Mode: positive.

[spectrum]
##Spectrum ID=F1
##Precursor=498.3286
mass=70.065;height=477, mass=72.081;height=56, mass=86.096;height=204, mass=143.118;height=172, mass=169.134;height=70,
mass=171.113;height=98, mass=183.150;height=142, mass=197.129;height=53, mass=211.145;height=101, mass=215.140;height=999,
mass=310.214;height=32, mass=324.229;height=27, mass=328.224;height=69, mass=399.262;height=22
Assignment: Ion C24H44N5O6+, likely [M+H]+ of C24H43N5O6; structure open. tR 4.3 min.
Peak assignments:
  328.224: C16H30N3O4+
  215.140: C10H19N2O3+
  211.145: C11H19N2O2+
  197.129: C10H17N2O2+
  183.150: C10H19N2O+
  171.113: C8H15N2O2+
  169.134: C9H17N2O+
  143.118: C7H15N2O+
  86.096: C5H12N+
  72.081: C4H10N+
  70.065: C4H8N+

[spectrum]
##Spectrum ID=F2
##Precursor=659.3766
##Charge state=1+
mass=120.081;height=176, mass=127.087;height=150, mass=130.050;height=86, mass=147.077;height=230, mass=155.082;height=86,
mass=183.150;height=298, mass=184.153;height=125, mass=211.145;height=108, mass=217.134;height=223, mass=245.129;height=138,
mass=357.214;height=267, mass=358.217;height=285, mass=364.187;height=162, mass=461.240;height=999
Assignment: Ranked ion formulas (unconfirmed): C32H55N2O12+ (96% of fragment height). Small ions: 155.082 C7H11N2O2+, 147.077 C5H11N2O3+, 130.050 C5H8NO3+, 127.087 C6H11N2O+, 120.081 C8H10N+. Possible markers: 120.081 (phenylalanine immonium). tR 4.2 min.

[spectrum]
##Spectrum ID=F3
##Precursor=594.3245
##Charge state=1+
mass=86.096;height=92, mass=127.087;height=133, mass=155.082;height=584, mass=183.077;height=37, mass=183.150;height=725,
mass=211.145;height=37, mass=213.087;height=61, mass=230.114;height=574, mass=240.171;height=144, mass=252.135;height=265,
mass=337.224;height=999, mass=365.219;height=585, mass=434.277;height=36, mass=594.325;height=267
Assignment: [M+H]+ of C27H43N7O8; a weak lead is CCC(C)C(NC(=O)C1CCCN1C(=O)CNC(=O)C1CCCN1)C(=O)N1CCCC1C(=O)NC(CC(N)=O)C(=O)O or something close to it. tR 4.3 min.
Peak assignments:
  594.325: precursor
  365.219: C18H29N4O4+
  337.224: C17H29N4O3+
  252.135: C12H18N3O3+
  240.171: C12H22N3O2+
  213.087: C9H13N2O4+
  183.150: C10H19N2O+
  155.082: C7H11N2O2+
  127.087: C6H11N2O+
  86.096: C5H12N+
Candidates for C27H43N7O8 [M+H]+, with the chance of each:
  CCC(C)C(NC(=O)C1CCCN1C(=O)CNC(=O)C1CCCN1)C(=O)N1CCCC1C(=O)NC(CC(N)=O)C(=O)O: 0.40
  CC(C)CC(NC(=O)C1CCCN1C(=O)CNC(=O)C1CCCN1)C(=O)N1CCCC1C(=O)NC(CC(N)=O)C(=O)O (in silico): 0.04
  other: 0.56

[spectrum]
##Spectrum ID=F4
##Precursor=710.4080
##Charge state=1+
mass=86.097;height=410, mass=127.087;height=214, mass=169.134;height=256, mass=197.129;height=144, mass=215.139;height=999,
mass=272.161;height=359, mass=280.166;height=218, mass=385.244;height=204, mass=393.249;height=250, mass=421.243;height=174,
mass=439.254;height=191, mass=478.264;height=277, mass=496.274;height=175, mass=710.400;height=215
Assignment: [M+H]+ of C33H55N7O10; a weak lead is CC(C)CC(NC(=O)C(NC(=O)C1CCCN1C(=O)C(N)CCC(=O)O)C(C)C)C(=O)NCC(=O)N1CCCC1C(=O)NC(C(=O)O)C(C)C or something close to it. tR 4.2 min.
Peak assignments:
  496.274: C18H38N7O9+
  280.166: C14H22N3O3+
  272.161: C12H22N3O4+
  215.139: C10H19N2O3+
  197.129: C10H17N2O2+
  169.134: C9H17N2O+
  127.087: C6H11N2O+
  86.097: C5H12N+
Candidates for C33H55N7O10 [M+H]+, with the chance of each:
  CC(C)CC(NC(=O)C(NC(=O)C1CCCN1C(=O)C(N)CCC(=O)O)C(C)C)C(=O)NCC(=O)N1CCCC1C(=O)NC(C(=O)O)C(C)C: 0.60
  other: 0.40

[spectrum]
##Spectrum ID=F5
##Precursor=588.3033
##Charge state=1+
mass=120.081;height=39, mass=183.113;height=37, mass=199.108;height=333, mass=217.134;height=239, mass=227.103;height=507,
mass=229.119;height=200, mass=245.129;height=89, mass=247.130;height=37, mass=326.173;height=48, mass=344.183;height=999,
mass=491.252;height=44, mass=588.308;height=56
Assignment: Ion C29H42N5O8+, likely [M+H]+ of C29H41N5O8; structure open. tR 4.2 min.
Peak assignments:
  588.308: precursor
  245.129: C14H17N2O2+
  229.119: C10H17N2O4+
  227.103: C10H15N2O4+
  217.134: C13H17N2O+
  199.108: C9H15N2O3+
Candidates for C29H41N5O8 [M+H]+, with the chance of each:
  CC(C)C(NC(=O)C(CCC(=O)O)NC(=O)C1CCCN1C(=O)C(Cc1ccccc1)NC(=O)C1CCCN1)C(=O)O (in silico): 0.22
  other: 0.78

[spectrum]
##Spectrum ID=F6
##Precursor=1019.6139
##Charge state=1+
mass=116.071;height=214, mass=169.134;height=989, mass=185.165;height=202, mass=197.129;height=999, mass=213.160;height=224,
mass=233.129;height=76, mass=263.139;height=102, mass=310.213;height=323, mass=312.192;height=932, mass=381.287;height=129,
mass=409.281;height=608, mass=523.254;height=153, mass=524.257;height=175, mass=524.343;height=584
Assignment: Small ions: 169.134 C9H17N2O+, 116.071 C5H10NO2+. tR 4.2 min.

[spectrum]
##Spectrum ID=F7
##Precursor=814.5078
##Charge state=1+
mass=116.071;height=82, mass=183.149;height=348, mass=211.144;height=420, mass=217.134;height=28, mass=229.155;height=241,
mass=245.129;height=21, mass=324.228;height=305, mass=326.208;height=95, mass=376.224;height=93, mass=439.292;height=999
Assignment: Best ion formula, uncertain: C42H68N7O9+. tR 4.3 min.
Peak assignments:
  324.228: C17H30N3O3+
  229.155: C11H21N2O3+
  211.144: C11H19N2O2+
  183.149: C10H19N2O+
  116.071: C5H10NO2+

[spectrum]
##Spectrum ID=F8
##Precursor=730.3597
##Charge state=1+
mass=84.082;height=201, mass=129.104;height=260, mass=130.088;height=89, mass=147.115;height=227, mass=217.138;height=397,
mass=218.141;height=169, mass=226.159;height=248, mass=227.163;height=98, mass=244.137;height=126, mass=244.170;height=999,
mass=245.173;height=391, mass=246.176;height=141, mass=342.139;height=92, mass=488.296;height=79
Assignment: Ion C35H52N7O8S+, likely [M+H]+ of C35H51N7O8S; structure open. This scan alone may not settle the call. tR 4.2 min.
Peak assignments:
  342.139: C17H20N5OS+
  244.170: C16H22NO+
  226.159: C16H20N+
  217.138: C10H21N2OS+
Candidates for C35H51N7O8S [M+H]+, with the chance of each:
  CSCCC(NC(=O)C1CCC(=O)N1)C(=O)N1CCCC1C(=O)NC(Cc1ccccc1)C(=O)N1CCCC1C(=O)NC(CCCCN)C(=O)O (in silico): 0.16
  other: 0.84

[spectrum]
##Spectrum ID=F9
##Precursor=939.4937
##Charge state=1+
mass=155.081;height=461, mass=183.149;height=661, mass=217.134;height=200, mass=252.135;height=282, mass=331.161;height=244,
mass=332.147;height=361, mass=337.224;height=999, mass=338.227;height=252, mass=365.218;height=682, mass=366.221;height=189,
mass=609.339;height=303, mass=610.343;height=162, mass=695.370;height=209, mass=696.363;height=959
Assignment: Ion C45H67N10O12+, likely [M+H]+ of C45H66N10O12; structure open. tR 4.3 min.
Peak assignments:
  252.135: C12H18N3O3+
  217.134: C13H17N2O+
  183.149: C10H19N2O+
  155.081: C7H11N2O2+

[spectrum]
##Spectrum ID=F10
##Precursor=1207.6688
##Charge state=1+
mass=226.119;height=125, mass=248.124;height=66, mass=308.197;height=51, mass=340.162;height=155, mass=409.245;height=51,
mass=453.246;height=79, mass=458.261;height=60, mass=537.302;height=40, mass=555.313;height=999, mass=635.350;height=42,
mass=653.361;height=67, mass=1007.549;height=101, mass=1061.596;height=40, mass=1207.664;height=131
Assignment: Best ion formula, uncertain: C54H91N14O17+. Some main peaks are unassigned, so the spectrum may be mixed. tR 4.2 min.

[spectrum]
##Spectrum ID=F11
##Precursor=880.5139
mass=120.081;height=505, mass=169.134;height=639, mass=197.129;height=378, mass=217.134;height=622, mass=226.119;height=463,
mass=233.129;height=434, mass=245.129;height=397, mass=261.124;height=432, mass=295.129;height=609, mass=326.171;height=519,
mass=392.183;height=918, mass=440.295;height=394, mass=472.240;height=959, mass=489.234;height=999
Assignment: Small ions: 169.134 C9H17N2O+, 120.081 C8H10N+. Possible markers: 120.081 (phenylalanine immonium). tR 4.3 min.

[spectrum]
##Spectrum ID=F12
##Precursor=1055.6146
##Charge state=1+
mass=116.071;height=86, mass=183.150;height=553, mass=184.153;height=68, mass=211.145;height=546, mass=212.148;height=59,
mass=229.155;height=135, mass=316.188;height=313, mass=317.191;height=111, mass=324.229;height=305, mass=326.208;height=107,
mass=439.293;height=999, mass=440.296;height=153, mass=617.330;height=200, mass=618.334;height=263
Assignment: Best ion formula, uncertain: C46H96NaO24+. Another ion of the same compound would help confirm this. tR 4.3 min.

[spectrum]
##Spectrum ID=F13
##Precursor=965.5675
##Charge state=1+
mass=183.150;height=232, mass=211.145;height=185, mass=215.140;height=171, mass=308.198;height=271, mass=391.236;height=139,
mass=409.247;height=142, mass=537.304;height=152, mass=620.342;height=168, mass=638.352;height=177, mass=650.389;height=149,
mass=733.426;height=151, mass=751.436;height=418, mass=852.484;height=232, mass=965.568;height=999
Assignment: [M+H]+ of C45H76N10O13; a weak lead is CCC(C)C(N)C(=O)N1CCCC1C(=O)N1CCCC1C(=O)NC(CC(C)C)C(=O)NC(C(=O)NC(CCC(N)=O)C(=O)NC(C(=O)N1CCCC1C(=O)NC(C(=O)O)C(C)C)C(C)O)C(C)O or something close to it. tR 4.2 min.
Peak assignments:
  965.568: precursor
  215.140: C10H19N2O3+
  211.145: C11H19N2O2+
  183.150: C10H19N2O+
Candidates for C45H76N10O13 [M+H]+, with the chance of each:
  CCC(C)C(N)C(=O)N1CCCC1C(=O)N1CCCC1C(=O)NC(CC(C)C)C(=O)NC(C(=O)NC(CCC(N)=O)C(=O)NC(C(=O)N1CCCC1C(=O)NC(C(=O)O)C(C)C)C(C)O)C(C)O: 0.10
  other: 0.90

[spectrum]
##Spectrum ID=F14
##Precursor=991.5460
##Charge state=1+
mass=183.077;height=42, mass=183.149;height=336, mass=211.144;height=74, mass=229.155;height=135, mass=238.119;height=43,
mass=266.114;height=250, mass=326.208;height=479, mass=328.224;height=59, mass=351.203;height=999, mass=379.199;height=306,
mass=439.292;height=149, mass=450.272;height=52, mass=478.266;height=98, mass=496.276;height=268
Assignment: Best ion formula, uncertain: C46H75N10O14+. tR 4.2 min.
Peak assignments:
  238.119: C11H16N3O3+
  229.155: C11H21N2O3+
  211.144: C11H19N2O2+
  183.149: C10H19N2O+
  183.077: C8H11N2O3+
Candidates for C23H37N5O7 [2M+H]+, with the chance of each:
  CCC(C)C(NC(=O)C1CCCN1C(=O)CNC(=O)C1CCC(=O)N1)C(=O)NC(C(=O)O)C(C)C (in silico): 0.10
  other: 0.90

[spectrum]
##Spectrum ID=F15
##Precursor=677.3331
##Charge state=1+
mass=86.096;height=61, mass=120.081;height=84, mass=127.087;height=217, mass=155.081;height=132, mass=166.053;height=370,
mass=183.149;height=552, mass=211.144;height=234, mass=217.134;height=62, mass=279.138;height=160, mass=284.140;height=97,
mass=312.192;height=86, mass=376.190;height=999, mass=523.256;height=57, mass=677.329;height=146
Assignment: Small ions: 155.081 C7H11N2O2+, 127.087 C6H11N2O+, 120.081 C8H10N+, 86.096 C5H12N+. tR 4.2 min.

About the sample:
Sample origin: Escherichia coli
Mass spectrometer: Orbitrap ID-X
Method: Orbitrap ID-X LC-MS/MS
Medium: LB
Extract: XAD resin
Data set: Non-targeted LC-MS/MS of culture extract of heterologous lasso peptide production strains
